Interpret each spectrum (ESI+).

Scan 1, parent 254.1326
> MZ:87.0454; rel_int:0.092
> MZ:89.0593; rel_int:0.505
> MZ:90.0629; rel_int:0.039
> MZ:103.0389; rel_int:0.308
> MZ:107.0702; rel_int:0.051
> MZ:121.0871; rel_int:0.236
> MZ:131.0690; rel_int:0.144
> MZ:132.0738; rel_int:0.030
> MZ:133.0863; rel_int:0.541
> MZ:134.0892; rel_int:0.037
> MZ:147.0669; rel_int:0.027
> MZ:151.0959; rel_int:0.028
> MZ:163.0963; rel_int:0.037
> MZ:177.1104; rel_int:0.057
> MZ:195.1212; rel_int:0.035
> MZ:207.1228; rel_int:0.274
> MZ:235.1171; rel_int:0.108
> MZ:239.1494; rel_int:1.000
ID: Low-mass fragments fit 89.0593 C4H9O2+. Commonly read as 89.0593 (polyethylene glycol unit), though other structures fit. Elutes at 1.8 min.

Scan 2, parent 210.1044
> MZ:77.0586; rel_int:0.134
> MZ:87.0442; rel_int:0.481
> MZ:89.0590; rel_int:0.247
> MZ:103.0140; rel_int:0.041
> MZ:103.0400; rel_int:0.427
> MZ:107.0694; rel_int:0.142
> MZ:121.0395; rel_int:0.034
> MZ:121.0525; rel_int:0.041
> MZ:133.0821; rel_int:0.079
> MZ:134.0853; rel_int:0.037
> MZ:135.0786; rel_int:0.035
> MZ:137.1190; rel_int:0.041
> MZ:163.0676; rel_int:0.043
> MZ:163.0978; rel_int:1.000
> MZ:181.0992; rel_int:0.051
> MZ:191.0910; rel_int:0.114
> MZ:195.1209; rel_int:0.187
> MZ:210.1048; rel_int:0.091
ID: No annotation. Elutes at 0.9 min.

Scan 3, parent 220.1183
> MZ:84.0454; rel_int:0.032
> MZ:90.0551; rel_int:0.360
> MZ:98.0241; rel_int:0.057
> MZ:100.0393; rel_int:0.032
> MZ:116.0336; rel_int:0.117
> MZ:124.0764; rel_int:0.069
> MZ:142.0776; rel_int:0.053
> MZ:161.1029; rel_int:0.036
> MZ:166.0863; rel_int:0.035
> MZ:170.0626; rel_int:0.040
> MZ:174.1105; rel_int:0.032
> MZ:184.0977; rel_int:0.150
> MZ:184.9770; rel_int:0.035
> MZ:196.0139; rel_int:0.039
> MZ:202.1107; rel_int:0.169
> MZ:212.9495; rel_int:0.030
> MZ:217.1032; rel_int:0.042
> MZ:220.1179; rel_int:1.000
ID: Tentatively pantothenic acid, CC(C)(CO)C(O)C(=O)NCCC(=O)O (C9H17NO5, [M+H]+). This scan alone may not settle the call. Confidence 0.54. Elutes at 0.9 min.
Peaks:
- m/z 220.1179 precursor
- m/z 166.0863 C9H12NO2+ loss of 3 H2O
- m/z 124.0764 C7H10NO+ loss of C2H8O4
- m/z 116.0336 C4H6NO3+ loss of C5H12O2
- m/z 100.0393 C4H6NO2+ loss of C5H12O3
- m/z 98.0241 C4H4NO2+ loss of C5H14O3
- m/z 90.0551 C3H8NO2+ loss of C6H10O3
Chance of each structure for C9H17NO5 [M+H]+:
- pantothenic acid, CC(C)(CO)C(O)C(=O)NCCC(=O)O (0.54)
- none of these (0.46)

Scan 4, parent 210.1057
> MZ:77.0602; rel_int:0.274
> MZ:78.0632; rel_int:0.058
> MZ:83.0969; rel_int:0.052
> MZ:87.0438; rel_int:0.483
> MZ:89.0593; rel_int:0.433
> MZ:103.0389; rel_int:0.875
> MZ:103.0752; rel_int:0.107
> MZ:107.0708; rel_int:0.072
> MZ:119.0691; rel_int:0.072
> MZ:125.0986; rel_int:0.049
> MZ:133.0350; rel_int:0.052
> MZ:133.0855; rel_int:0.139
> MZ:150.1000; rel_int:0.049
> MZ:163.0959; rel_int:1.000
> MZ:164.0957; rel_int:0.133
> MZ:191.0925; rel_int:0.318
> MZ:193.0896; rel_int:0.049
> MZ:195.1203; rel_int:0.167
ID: No confident match or formula. Elutes at 0.9 min.

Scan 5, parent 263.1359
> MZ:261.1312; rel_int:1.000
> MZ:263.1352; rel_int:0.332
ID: Best ion formula, uncertain: C12H20N2NaO3+. This ion alone may not settle the call. Elutes at 1.9 min.

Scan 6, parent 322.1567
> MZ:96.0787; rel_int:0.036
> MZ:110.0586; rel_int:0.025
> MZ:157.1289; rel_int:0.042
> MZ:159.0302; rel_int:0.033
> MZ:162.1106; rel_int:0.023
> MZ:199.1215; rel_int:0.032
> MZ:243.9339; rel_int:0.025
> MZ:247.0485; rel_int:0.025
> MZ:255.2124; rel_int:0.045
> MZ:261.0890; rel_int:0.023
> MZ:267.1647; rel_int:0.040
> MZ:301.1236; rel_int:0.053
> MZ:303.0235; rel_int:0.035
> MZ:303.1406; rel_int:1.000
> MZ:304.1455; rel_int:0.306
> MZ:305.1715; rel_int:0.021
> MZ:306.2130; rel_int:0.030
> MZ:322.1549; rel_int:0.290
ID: Best ion formula, uncertain: C19H20N3O2+. This scan alone may not settle the call. Elutes at 2.0 min.

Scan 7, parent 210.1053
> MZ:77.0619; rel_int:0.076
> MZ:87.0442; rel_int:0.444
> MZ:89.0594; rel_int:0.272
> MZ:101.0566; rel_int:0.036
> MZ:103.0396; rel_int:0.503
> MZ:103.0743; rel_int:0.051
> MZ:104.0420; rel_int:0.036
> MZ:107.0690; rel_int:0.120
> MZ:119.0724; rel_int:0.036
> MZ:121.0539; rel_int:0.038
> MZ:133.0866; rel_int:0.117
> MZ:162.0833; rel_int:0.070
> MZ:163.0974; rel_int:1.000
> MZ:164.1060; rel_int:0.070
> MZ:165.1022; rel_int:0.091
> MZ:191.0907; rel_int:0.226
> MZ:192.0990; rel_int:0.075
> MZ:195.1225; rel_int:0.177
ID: No annotation. Elutes at 0.9 min.

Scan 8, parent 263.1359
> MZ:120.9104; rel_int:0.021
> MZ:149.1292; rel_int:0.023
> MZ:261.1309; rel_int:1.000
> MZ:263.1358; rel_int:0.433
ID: Best ion formula, uncertain: C12H20N2NaO3+. This ion alone may not settle the call. Elutes at 1.8 min.

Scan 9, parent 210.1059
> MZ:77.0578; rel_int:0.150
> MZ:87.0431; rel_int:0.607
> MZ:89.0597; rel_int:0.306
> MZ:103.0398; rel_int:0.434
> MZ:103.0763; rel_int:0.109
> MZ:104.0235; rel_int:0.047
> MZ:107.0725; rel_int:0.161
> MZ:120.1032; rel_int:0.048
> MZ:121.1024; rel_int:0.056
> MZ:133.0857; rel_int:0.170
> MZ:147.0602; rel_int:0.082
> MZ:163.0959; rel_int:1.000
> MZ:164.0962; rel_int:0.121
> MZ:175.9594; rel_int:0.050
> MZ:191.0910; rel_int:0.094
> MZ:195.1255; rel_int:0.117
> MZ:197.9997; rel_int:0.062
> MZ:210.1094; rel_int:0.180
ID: Not annotated. Elutes at 1.0 min.

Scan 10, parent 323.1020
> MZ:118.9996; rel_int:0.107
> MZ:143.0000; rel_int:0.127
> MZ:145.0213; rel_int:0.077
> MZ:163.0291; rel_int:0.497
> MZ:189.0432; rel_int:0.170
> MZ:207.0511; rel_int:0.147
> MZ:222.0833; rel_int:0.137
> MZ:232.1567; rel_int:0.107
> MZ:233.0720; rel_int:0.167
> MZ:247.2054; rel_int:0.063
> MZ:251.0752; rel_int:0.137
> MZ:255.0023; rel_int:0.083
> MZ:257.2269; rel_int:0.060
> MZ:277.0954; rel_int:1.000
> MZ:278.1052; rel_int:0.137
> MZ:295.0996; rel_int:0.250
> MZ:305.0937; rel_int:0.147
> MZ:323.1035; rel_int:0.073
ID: Likely metal adduct ion. Confidence 0.51. Elutes at 1.8 min.

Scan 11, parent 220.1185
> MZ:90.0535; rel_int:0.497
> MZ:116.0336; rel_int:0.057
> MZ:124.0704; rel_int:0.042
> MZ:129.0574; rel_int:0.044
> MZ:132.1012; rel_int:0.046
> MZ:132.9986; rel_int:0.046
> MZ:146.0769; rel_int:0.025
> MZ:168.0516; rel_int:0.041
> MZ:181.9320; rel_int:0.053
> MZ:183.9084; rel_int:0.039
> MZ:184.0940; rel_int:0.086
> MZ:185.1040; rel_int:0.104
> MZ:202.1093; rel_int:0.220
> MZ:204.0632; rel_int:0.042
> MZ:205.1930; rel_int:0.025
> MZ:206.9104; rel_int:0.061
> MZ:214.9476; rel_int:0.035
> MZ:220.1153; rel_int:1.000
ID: Low-mass fragments fit 116.0336 C4H6NO3+. Elutes at 0.9 min.

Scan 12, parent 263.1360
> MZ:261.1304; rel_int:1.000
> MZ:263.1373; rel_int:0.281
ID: Best ion formula, uncertain: C12H20N2NaO3+. This ion alone may not settle the call. Elutes at 1.9 min.

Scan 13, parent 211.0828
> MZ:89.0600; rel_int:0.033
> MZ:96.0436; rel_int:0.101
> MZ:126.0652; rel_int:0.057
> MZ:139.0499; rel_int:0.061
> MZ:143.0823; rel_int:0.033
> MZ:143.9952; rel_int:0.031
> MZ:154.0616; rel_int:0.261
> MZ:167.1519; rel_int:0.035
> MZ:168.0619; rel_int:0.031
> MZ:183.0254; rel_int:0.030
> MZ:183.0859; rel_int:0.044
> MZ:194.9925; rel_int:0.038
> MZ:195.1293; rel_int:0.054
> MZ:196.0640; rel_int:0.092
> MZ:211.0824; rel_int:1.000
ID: Tentatively 1,3,7-trimethyluric acid, Cn1c(=O)c2c(nc(O)n2C)n(C)c1=O or a related isomer (C8H10N4O3, [M+H]+). Confidence 0.63. Elutes at 1.9 min.
Peaks:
- m/z 211.0824 precursor
- m/z 154.0616 C6H8N3O2+ loss of C2H3NO
- m/z 139.0499 C6H7N2O2+ loss of C2H4N2O
- m/z 126.0652 C5H8N3O+ loss of C3H3NO2
- m/z 96.0436 C5H6NO+ loss of C3H5N3O2
- m/z 89.0600 C4H9O2+ loss of C4H2N4O
Chance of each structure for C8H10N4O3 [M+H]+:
- 1,3,7-trimethyluric acid, Cn1c(=O)c2c(nc(O)n2C)n(C)c1=O (0.43)
- 1,3,9-trimethyluric acid, Cn1c(=O)c2[nH]c(=O)n(C)c2n(C)c1=O (0.23)
- 1,7,9-trimethyl-3H-purine-2,6,8-trione, Cn1c(=O)[nH]c2c(c1=O)n(C)c(=O)n2C (0.12)
- none of these (0.22)

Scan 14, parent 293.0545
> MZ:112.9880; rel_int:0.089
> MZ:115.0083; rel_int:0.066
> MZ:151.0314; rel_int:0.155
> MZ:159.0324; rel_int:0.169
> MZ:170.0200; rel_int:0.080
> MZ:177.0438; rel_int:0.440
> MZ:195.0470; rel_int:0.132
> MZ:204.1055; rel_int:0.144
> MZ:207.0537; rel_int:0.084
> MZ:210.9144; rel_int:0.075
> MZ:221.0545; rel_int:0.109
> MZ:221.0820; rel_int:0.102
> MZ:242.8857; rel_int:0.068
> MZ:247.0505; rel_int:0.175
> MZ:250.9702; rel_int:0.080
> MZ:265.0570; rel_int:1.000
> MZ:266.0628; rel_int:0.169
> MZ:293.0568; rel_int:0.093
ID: Best ion formula, uncertain: C16H9N2O4+. This scan alone may not settle the call. Elutes at 0.9 min.

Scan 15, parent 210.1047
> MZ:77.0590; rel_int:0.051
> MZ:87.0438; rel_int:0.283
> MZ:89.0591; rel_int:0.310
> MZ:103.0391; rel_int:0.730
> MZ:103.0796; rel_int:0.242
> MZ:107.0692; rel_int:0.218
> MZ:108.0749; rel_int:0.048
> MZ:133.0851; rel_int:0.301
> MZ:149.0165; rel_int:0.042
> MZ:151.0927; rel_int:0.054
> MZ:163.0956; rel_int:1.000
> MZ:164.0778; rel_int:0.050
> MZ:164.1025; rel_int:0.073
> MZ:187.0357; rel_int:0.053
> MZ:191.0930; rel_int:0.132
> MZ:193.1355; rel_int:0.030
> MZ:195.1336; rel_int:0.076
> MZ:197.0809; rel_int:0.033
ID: Unassigned. Elutes at 0.9 min.

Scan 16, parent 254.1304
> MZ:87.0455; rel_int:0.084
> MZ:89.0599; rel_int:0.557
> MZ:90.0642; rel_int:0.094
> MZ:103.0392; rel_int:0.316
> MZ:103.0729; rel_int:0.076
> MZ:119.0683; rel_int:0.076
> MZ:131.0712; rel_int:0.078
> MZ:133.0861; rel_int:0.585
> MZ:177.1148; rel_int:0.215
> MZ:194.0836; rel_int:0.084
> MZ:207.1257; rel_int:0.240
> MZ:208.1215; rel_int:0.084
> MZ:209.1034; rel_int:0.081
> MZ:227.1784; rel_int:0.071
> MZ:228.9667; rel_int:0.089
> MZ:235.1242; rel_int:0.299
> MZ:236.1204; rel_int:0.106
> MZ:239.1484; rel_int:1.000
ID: Precursor loses H2O to 236.1204. Elutes at 1.8 min.

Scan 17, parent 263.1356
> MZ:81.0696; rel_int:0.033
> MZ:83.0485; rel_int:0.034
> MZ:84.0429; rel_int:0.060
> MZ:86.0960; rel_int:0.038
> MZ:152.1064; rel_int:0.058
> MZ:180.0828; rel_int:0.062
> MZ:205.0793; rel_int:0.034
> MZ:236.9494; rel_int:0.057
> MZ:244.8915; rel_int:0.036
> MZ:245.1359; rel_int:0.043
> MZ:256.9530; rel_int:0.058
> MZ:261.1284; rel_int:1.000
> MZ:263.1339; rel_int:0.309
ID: Best ion formula, uncertain: C12H20N2NaO3+. This ion alone may not settle the call. Elutes at 1.8 min.

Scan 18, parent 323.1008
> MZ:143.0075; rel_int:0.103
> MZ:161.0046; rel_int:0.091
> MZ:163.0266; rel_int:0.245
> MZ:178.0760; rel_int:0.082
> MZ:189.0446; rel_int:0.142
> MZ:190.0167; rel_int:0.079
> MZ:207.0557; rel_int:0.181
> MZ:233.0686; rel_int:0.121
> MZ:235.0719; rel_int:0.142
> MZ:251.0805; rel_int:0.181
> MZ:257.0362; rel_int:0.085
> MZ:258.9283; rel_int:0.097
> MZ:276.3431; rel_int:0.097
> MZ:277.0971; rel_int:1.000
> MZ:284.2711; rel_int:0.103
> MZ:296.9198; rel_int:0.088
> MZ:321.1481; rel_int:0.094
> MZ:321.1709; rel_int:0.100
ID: Ion C18H15N2O4+, likely [M+H]+ of C18H14N2O4; structure open. This scan alone may not settle the call. Confidence 0.70. Elutes at 1.8 min.
Peaks:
- m/z 277.0971 C17H13N2O2+ loss of CH2O2
- m/z 251.0805 C15H11N2O2+ loss of C3H4O2
- m/z 235.0719 C11H11N2O4+ loss of C7H4
- m/z 233.0686 C12H11NO4+•
- m/z 207.0557 C13H7N2O+ loss of C5H8O3
- m/z 163.0266 C8H5NO3+•
- m/z 143.0075 C4H3N2O4+ loss of C14H12

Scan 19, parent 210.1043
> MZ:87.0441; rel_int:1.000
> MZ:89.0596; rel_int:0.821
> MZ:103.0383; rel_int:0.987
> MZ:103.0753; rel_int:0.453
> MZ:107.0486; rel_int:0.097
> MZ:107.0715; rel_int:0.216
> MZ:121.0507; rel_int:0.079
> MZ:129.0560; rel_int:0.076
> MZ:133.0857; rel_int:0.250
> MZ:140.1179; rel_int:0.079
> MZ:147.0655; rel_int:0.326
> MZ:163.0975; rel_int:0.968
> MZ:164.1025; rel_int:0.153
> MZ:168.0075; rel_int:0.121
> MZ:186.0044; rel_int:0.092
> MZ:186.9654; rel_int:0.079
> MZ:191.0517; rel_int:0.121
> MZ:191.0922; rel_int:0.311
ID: No annotation. Elutes at 0.9 min.

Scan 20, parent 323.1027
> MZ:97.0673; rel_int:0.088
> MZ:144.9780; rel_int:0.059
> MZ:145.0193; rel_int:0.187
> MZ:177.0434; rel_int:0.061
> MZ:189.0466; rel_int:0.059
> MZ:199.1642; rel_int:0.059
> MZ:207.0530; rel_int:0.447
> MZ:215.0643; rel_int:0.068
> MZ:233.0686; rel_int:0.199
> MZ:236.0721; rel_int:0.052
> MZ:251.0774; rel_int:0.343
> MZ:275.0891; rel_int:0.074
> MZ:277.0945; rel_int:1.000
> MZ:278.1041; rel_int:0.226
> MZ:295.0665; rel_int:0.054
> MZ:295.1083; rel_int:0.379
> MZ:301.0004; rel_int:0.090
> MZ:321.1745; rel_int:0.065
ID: Best ion formula, uncertain: C18H15N2O4+. This scan alone may not settle the call. Elutes at 1.8 min.

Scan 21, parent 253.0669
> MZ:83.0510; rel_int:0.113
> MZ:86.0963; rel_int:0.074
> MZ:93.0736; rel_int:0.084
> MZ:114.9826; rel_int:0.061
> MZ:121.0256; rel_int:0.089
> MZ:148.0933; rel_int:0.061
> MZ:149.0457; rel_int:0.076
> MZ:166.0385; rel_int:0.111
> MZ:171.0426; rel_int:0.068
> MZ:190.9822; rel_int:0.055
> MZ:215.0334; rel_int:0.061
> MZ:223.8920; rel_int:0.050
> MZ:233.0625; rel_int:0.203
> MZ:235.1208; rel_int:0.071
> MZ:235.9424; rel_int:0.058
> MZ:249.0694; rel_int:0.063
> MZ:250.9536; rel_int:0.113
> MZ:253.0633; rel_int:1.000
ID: Precursor loses C5H8O4 to 121.0256. Elutes at 1.0 min.

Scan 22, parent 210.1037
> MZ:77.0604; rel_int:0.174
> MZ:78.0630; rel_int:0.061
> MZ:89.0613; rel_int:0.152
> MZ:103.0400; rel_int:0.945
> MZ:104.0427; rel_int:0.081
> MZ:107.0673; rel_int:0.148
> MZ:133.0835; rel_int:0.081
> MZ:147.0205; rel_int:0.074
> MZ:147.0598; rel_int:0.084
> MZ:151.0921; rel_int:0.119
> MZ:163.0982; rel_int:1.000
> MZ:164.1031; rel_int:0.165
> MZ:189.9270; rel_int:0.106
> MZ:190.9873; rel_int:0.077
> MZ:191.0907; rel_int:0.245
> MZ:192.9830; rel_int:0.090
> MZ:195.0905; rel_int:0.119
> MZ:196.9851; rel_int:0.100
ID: No annotation. Elutes at 0.8 min.

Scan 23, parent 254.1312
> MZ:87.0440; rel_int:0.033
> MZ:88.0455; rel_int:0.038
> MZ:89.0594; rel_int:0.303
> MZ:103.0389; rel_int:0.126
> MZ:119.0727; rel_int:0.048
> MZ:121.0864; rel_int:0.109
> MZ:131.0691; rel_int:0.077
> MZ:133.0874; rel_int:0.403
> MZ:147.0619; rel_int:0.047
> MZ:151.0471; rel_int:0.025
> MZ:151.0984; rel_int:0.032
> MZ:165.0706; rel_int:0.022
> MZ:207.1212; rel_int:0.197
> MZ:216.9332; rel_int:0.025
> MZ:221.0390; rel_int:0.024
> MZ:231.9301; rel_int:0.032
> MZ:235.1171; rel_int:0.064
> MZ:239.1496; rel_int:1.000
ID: Unknown. Elutes at 1.8 min.

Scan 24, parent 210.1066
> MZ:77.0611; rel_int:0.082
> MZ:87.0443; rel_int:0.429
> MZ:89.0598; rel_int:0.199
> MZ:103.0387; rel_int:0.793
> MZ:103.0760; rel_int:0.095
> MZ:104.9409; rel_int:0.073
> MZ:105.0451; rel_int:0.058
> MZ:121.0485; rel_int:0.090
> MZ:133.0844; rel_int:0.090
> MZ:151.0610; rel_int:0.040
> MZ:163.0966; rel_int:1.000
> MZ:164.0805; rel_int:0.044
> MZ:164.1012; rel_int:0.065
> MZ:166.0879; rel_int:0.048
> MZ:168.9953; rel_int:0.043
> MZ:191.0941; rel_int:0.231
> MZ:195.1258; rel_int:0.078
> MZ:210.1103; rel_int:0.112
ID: Low-mass fragments fit 103.0387 C4H7O3+. Elutes at 0.9 min.

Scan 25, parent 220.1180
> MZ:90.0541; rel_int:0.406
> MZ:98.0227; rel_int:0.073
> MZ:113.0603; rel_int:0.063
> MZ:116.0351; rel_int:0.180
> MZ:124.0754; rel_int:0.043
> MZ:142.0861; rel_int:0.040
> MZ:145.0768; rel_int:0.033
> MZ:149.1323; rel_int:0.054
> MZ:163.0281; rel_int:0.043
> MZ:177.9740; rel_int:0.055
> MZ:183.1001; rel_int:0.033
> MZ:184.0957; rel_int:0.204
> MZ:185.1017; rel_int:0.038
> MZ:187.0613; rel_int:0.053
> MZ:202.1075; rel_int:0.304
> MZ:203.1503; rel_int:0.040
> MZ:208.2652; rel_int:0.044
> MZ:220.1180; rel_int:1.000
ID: Likely pantothenic acid, CC(C)(CO)C(O)C(=O)NCCC(=O)O (C9H17NO5, [M+H]+). Likely class: Organooxygen compounds. Confidence 0.87. Elutes at 0.9 min.
Peaks:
- m/z 220.1180 precursor
- m/z 202.1075 C9H16NO4+ loss of H2O
- m/z 184.0957 C9H14NO3+ loss of 2 H2O
- m/z 142.0861 C7H12NO2+ loss of C2H6O3
- m/z 124.0754 C7H10NO+ loss of C2H8O4
- m/z 113.0603 C6H9O2+ loss of C3H9NO3
- m/z 98.0227 C4H4NO2+ loss of C5H14O3
- m/z 90.0541 C3H8NO2+ loss of C6H10O3
Chance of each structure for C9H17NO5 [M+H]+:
- pantothenic acid, CC(C)(CO)C(O)C(=O)NCCC(=O)O (0.87)
- none of these (0.13)

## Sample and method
Organism: Homo sapiens
Mass spectrometer: maXis
Study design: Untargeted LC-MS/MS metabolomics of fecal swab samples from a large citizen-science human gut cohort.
Clinical group: unhealthy (not otherwise specified)
Extract: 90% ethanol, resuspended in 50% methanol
Material: feces
Title: AmericanGut3K dataset
Tags: Fecal
